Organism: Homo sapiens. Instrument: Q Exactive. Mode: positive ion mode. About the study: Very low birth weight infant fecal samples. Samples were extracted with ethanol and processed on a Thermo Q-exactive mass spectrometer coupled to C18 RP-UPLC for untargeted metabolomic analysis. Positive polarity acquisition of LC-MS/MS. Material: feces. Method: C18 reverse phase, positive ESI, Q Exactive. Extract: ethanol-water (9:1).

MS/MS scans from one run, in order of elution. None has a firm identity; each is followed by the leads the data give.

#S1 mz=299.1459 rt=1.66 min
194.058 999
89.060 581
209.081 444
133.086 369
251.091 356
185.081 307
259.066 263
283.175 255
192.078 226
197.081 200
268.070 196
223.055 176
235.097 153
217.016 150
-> Tentative composition C13H24NaO6+. This scan alone may not settle the call.

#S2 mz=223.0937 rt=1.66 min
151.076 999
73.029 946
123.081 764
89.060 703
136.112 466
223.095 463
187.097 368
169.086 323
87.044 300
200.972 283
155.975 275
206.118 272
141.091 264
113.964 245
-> Ion C10H16NaO4+, likely [M+Na]+ of C10H16O4; structure open. This scan alone may not settle the call.

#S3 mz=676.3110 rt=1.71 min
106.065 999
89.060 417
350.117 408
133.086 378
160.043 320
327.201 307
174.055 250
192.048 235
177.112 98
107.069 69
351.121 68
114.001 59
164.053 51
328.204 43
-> By mass alone: 106.065 C7H8N+, 89.060 C4H9O2+.

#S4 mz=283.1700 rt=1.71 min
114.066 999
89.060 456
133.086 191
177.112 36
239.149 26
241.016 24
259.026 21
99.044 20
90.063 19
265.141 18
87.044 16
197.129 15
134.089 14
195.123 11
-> Tentative composition C19H23O2+. This spectrum alone may not be enough to confirm it.

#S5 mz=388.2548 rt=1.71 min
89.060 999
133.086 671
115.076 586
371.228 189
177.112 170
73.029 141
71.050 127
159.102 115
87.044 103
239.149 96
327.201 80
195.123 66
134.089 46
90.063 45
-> Assigned ions: 133.086 C6H13O3+, 89.060 C4H9O2+. [M+NH4]+ of C16H34O9; best candidate, uncertain: Octaethylene glycol, OCCOCCOCCOCCOCCOCCOCCOCCO. Likely class: Organooxygen compounds.
Chance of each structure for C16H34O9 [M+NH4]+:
- Octaethylene glycol, OCCOCCOCCOCCOCCOCCOCCOCCO, p=62%
- something else, p=38%

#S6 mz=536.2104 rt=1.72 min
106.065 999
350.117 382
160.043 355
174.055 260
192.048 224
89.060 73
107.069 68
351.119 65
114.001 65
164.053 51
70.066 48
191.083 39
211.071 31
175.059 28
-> Fragment formulas: 350.117 C16H20N3O4S+, 160.043 C6H10NO2S+, 106.065 C7H8N+. Ion C25H34N3O8S+, likely [M+H]+ of C25H33N3O8S; structure open. Likely class: Peptidomimetics.

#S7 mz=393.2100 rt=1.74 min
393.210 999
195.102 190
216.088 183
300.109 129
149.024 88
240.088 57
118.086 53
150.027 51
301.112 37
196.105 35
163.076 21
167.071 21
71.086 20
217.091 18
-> Tentative composition C16H34NaO9+. Another ion of the same compound would help confirm this.

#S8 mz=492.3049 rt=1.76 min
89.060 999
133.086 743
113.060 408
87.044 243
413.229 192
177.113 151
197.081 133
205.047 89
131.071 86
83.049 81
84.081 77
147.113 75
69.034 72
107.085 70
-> By mass alone: 107.085 C8H11+, 89.060 C4H9O2+, 87.044 C4H7O2+, 84.081 C5H10N+, 69.034 C4H5O+.

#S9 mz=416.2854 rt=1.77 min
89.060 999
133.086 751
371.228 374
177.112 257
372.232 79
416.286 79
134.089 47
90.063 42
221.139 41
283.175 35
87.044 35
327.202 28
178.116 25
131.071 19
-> Main product ions: 371.228 C16H35O9+, 133.086 C6H13O3+, 89.060 C4H9O2+. Ion C18H42NO9+, likely [M+NH4]+ of C18H38O9; structure open. Likely class: Organooxygen compounds.
Chance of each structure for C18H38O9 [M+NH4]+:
- 3,6,9,12,15,18,21,24-octaoxahexacosan-1-ol, CCOCCOCCOCCOCCOCCOCCOCCOCCO, p=41%
- something else, p=59%

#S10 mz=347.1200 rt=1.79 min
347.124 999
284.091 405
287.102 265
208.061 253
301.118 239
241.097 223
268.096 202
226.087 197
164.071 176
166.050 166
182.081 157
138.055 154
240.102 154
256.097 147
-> Candidate ion formulas, none certain: C15H20N2NaO6+, score 0.10.

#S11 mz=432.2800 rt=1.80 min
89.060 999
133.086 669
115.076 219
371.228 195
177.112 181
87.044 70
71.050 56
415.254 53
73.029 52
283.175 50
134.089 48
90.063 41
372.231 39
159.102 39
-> Main product ions: 133.086 C6H13O3+, 89.060 C4H9O2+. [M+NH4]+ of C18H38O10, probably Nonaethylene glycol, OCCOCCOCCOCCOCCOCCOCCOCCOCCO. Likely class: Organooxygen compounds.
Chance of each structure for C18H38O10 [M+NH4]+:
- Nonaethylene glycol, OCCOCCOCCOCCOCCOCCOCCOCCOCCO, p=86%
- something else, p=14%

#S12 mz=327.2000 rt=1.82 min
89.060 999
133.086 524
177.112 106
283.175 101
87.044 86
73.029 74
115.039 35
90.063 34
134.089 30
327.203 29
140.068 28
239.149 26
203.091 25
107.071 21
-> Peaks explained: 283.175 C12H27O7+, 177.112 C8H17O4+, 133.086 C6H13O3+, 89.060 C4H9O2+, 87.044 C4H7O2+, 73.029 C3H5O2+. [M+H]+ of C14H30O8; best candidate, uncertain: heptaethylene glycol, OCCOCCOCCOCCOCCOCCOCCO. Likely class: Organooxygen compounds.
Chance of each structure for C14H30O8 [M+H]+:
- heptaethylene glycol, OCCOCCOCCOCCOCCOCCOCCO, p=58%
- something else, p=42%

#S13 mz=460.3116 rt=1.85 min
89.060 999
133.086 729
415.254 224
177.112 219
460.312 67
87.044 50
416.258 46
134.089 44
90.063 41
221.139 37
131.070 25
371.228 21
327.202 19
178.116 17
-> Assigned ions: 133.086 C6H13O3+, 89.060 C4H9O2+. [M+NH4]+ of C20H42O10; best candidate, uncertain: PEG-10EO, CCOCCOCCOCCOCCOCCOCCOCCOCCOCCO. Likely class: Organooxygen compounds.
Chance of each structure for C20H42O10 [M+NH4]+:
- PEG-10EO, CCOCCOCCOCCOCCOCCOCCOCCOCCOCCO, p=55%
- something else, p=45%

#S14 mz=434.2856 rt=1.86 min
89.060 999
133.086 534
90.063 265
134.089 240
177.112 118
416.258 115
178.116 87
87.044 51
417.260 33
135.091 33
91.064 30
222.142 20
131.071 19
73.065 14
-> By mass alone: 89.060 C4H9O2+, 87.044 C4H7O2+.

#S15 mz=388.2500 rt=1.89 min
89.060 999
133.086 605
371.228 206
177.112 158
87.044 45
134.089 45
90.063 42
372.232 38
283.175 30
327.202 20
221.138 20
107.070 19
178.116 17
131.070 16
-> Candidate ion formulas, none certain: C20H38NO4S+, score 0.15. By mass alone: 89.060 C4H9O2+.

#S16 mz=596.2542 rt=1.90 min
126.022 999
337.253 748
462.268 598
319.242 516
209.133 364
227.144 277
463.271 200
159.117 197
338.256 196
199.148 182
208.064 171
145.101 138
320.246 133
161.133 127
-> Fragment formulas: 337.253 C24H33O+, 126.022 C2H8NO3S+. [M+H]+ of C26H45NO10S2; a weak lead is 3-Sulfocholyltaurine, CC(CCC(=O)NCCS(=O)(=O)O)C1CCC2C3C(O)CC4CC(OS(=O)(=O)O)CCC4(C)C3CC(O)C12C or something close to it. Likely class: Steroids and steroid derivatives.
Chance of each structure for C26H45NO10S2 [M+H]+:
- 3-Sulfocholyltaurine, CC(CCC(=O)NCCS(=O)(=O)O)C1CCC2C3C(O)CC4CC(OS(=O)(=O)O)CCC4(C)C3CC(O)C12C, p=40%
- CC(CCC(=O)NCCS(=O)(=O)O)C1CCC2C3C(OS(=O)(=O)O)CC4CC(O)CCC4(C)C3CC(O)C12C, p=13%
- CC(CCC(=O)NCCS(=O)(=O)O)C1CCC2C3C(OS(=O)(=O)O)C(O)C4CC(O)CCC4(C)C3CCC12C, p=6%
- something else, p=41%

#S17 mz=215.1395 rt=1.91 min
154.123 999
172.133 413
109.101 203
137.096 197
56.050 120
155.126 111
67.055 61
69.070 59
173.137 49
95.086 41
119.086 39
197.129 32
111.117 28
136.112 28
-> [M+H]+ of C10H18N2O3, probably Dethiobiotin, CC1NC(=O)NC1CCCCCC(=O)O.
Chance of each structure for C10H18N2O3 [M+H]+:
- Dethiobiotin, CC1NC(=O)NC1CCCCCC(=O)O, p=78%
- something else, p=22%

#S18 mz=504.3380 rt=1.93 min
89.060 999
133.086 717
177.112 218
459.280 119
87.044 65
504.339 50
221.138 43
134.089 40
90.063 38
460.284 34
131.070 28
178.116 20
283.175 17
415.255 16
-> Peaks explained: 459.280 C20H43O11+, 221.138 C10H21O5+, 177.112 C8H17O4+, 133.086 C6H13O3+, 89.060 C4H9O2+, 87.044 C4H7O2+. [M+NH4]+ of C22H46O11; best candidate, uncertain: CCOCCOCCOCCOCCOCCOCCOCCOCCOCCOCCO. Likely class: Organooxygen compounds.
Chance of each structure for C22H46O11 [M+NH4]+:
- CCOCCOCCOCCOCCOCCOCCOCCOCCOCCOCCO, p=64%
- OCCOCCOCCOCCOCCCCOCCOCCOCCOCCOCCO, p=3%
- something else, p=33%

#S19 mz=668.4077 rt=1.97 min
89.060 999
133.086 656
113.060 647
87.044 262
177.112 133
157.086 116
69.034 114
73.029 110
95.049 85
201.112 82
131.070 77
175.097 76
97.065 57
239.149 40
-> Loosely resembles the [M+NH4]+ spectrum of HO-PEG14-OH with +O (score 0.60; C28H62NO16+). By mass alone: 89.060 C4H9O2+, 87.044 C4H7O2+, 73.029 C3H5O2+, 69.034 C4H5O+.

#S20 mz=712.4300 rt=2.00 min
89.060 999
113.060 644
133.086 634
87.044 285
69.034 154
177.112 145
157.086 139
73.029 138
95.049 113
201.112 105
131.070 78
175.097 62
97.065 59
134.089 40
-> Candidate ion formulas, none certain: C37H62NO12+, score 0.09. By mass alone: 89.060 C4H9O2+, 87.044 C4H7O2+, 73.029 C3H5O2+, 69.034 C4H5O+.

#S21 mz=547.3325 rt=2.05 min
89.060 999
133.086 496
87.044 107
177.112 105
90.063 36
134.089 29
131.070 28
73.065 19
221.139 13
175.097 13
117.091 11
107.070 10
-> Fragment formulas: 177.112 C8H17O4+, 133.086 C6H13O3+, 89.060 C4H9O2+, 87.044 C4H7O2+. [M+H]+ of C24H50O13, probably dodecaethylene glycol, OCCOCCOCCOCCOCCOCCOCCOCCOCCOCCOCCOCCO. Likely class: Organooxygen compounds.
Chance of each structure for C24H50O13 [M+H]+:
- dodecaethylene glycol, OCCOCCOCCOCCOCCOCCOCCOCCOCCOCCOCCOCCO, p=84%
- something else, p=16%

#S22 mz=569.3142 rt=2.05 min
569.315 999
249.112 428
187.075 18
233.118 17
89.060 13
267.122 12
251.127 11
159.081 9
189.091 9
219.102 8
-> [M+Na]+ of C24H50O13, probably dodecaethylene glycol, OCCOCCOCCOCCOCCOCCOCCOCCOCCOCCOCCOCCO. Likely class: Organooxygen compounds. Another ion of the same compound would help confirm this.

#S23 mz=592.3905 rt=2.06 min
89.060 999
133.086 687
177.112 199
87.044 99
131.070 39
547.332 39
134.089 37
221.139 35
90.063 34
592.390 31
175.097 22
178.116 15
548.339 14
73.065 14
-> Peaks explained: 133.086 C6H13O3+, 89.060 C4H9O2+. Ion C26H58NO13+, likely [M+NH4]+ of C26H54O13; structure open. Likely class: Organooxygen compounds.
Chance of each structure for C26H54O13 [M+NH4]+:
- CCOCCOCCOCCOCCOCCOCCOCCOCCOCCOCCOCCOCCO, p=43%
- OCCOCCOCCOCCOCCOCCCCOCCOCCOCCOCCOCCOCCO, p=5%
- something else, p=52%

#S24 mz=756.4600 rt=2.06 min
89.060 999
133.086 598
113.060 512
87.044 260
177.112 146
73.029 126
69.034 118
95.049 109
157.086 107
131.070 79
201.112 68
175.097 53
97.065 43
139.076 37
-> By mass alone: 89.060 C4H9O2+, 87.044 C4H7O2+, 73.029 C3H5O2+, 69.034 C4H5O+.

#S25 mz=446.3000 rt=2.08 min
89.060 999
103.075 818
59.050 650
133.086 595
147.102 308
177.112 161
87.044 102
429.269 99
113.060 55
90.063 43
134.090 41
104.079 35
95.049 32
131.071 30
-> Fragment formulas: 133.086 C6H13O3+, 103.075 C5H11O2+, 89.060 C4H9O2+, 59.050 C3H7O+. [M+NH4]+ of C19H40O10, probably nonaethylene glycol monomethyl ether, COCCOCCOCCOCCOCCOCCOCCOCCOCCO. Likely class: Organooxygen compounds.
Chance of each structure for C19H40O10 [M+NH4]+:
- nonaethylene glycol monomethyl ether, COCCOCCOCCOCCOCCOCCOCCOCCOCCO, p=74%
- something else, p=26%

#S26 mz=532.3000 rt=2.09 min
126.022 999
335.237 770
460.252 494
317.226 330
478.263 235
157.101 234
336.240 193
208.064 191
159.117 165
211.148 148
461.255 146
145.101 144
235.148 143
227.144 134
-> Candidate ion formulas, none certain: C32H42N3O2S+, score 0.12. By mass alone: 159.117 C12H15+, 157.101 C12H13+, 145.101 C11H13+.

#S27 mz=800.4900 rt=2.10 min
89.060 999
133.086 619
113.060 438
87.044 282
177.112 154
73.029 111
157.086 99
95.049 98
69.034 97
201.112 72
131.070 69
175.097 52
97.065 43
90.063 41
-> By mass alone: 89.060 C4H9O2+, 87.044 C4H7O2+, 73.029 C3H5O2+, 69.034 C4H5O+.

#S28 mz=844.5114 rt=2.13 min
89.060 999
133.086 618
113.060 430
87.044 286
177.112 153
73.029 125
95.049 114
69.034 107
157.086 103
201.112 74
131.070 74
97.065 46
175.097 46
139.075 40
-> By mass alone: 89.060 C4H9O2+, 87.044 C4H7O2+, 73.029 C3H5O2+, 69.034 C4H5O+.

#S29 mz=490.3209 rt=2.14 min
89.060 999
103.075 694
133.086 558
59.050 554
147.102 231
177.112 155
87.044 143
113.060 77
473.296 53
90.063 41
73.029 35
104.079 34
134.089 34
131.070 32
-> Main product ions: 103.075 C5H11O2+, 89.060 C4H9O2+. [M+NH4]+ of C21H44O11, probably COCCOCCOCCOCCOCCOCCOCCOCCOCCOCCO. Likely class: Organooxygen compounds.
Chance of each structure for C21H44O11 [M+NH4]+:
- COCCOCCOCCOCCOCCOCCOCCOCCOCCOCCO, p=72%
- something else, p=28%
